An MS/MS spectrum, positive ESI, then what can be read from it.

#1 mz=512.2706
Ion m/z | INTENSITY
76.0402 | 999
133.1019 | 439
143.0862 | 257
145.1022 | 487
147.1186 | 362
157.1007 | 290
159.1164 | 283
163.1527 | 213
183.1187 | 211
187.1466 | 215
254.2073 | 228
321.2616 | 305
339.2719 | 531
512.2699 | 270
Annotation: Ion formula probably C26H42NO7S+. (p = 0.81). RT = 226 s.
Peaks:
- 512.2699: C26H42NO7S+ (precursor)
- 183.1187: C14H15+
- 147.1186: C11H15+
- 145.1022: C11H13+
- 143.0862: C11H11+
- 133.1019: C10H13+
- 76.0402: C2H6NO2+

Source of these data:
Sample origin: Homo sapiens
Instrument: maXis
Clinical group: rotavirus vaccine responder
Extract: ethanol extraction
Material: stool
Recent antibiotic use: <1 month
Study: CMI - UVA Fecal Metabolomics 10.11.2018
Repository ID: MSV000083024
